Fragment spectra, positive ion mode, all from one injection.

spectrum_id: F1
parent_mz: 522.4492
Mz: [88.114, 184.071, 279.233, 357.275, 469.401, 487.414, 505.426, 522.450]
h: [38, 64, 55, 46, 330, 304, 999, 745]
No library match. No formula scored well. Mass differences fit NH3 to 505.426, H2O + NH3 to 487.414. RT = 3.1 min

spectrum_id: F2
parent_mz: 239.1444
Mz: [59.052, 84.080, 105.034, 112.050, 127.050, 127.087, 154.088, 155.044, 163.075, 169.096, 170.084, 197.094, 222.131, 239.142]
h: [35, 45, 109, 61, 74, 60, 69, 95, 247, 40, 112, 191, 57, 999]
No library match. No formula scored well. RT = 3.1 min

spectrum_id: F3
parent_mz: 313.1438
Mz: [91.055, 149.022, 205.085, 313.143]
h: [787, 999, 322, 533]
The ion is C19H21O4+. This scan alone may not settle the call. RT = 3.1 min

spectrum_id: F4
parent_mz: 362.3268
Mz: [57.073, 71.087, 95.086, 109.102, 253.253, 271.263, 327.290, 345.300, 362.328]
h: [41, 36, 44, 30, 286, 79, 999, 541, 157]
Probably MG 17:0, C20H40O4, as [M+NH4]+. RT = 3.1 min.
Peak formulas, by exact mass: 95.086 = C7H11+; 253.253 = C17H33O+; 271.263 = C17H35O2+ (C3H9NO2 lost); 327.290 = C20H39O3+ (H2O + NH3 lost); 345.300 = C20H41O4+ (NH3 lost); 362.328 = precursor

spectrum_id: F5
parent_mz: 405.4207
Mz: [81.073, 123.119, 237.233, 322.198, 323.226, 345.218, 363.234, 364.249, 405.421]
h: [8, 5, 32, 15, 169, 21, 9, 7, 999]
Tentative composition C27H53N2+. RT = 3.1 min

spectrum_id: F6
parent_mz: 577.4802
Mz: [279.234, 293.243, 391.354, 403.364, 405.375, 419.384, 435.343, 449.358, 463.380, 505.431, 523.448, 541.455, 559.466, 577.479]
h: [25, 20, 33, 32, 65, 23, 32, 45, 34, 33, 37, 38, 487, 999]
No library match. Tentative formulas, best first: C31H65N2O7+, score 0.63. If right, neutral C31H64N2O7, [M+H]+. Under C31H65N2O7+: fragment formulas: 559.466 C31H63N2O6+, 523.448 C31H59N2O4+, 463.380 C29H51O4+, 449.358 C23H49N2O6+, 435.343 C22H47N2O6+, 419.384 C23H51N2O4+, 391.354 C21H47N2O4+, 293.243 C14H33N2O4+, 279.234 C18H31O2+. RT = 3.1 min

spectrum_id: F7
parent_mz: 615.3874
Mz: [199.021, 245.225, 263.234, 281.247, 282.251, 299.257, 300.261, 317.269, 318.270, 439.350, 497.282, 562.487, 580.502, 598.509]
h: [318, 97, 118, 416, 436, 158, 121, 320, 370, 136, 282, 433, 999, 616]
The ion is C34H56NaO8+. Another ion of the same compound would help confirm this. RT = 3.1 min

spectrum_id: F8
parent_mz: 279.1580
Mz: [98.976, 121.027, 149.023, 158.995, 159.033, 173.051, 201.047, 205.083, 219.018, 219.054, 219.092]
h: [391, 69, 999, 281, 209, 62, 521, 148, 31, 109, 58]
Reads as calcium adduct ion (CaC10H27N2O4+). RT = 3.1 min

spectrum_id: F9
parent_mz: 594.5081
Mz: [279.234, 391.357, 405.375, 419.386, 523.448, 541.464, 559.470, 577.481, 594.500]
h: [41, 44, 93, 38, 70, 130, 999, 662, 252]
Ion C36H68NO5+, likely [M+NH4]+ of C36H64O5; structure open. RT = 3.2 min.
Peak formulas, by exact mass: 279.234 = C18H31O2+; 391.357 = C26H47O2+; 405.375 = C27H49O2+; 541.464 = C36H61O3+ (2 H2O + NH3 lost); 559.470 = C36H63O4+ (H2O + NH3 lost); 577.481 = C36H65O5+ (NH3 lost)

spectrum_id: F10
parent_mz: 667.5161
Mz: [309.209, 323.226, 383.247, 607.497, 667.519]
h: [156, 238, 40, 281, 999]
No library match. Tentative formulas, best first: C38H72N2O5P+, score 0.10. Mass differences fit C2H4O2 to 607.497. RT = 3.2 min

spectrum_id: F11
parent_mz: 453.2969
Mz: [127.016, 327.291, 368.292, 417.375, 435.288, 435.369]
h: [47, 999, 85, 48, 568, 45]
Ion C22H46O7P+, likely [M+H]+ of C22H45O7P; structure open. RT = 3.2 min.
Peak formulas, by exact mass: 127.016 = C2H8O4P+; 327.291 = C20H39O3+; 435.288 = C22H44O6P+ (H2O lost)
Chance of each structure for C22H45O7P [M+H]+: CCCCCCCCCCCCCCCCC(=O)OCC(O)COP(=O)(OC)OC (in silico), p=0.15; something else, p=0.85

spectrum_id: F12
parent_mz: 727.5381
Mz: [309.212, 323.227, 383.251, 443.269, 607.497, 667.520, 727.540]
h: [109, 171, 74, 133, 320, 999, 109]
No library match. Tentative formulas, best first: C40H76N2O7P+, score 0.24. Mass differences fit C2H4O2 to 667.520. RT = 3.2 min

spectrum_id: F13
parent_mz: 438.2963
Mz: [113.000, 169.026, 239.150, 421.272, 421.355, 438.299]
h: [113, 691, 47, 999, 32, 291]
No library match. Tentative formulas, best first: C21H45NO6P+, score 0.70. Under C21H45NO6P+: peaks explained: 421.272 C21H42O6P+, 169.026 C4H10O5P+, 113.000 CH6O4P+. Mass differences fit NH3 to 421.272. RT = 3.3 min

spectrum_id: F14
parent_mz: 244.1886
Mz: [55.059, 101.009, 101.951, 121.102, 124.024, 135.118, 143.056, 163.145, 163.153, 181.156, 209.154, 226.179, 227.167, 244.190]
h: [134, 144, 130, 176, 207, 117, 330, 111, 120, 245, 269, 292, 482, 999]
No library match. No formula scored well. Mass differences fit H2O to 226.179. RT = 3.3 min

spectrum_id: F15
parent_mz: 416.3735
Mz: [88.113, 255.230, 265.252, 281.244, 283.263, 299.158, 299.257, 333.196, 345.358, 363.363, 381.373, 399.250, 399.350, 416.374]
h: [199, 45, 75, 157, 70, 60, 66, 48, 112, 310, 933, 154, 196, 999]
Tentative composition C24H50NO4+. This scan alone may not settle the call. RT = 3.3 min

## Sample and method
Source: Homo sapiens
This injection: material: plasma; treatment: rest; clinical group: healthy control; method: reversed-phase LC-MS, positive mode, QTOF
Title: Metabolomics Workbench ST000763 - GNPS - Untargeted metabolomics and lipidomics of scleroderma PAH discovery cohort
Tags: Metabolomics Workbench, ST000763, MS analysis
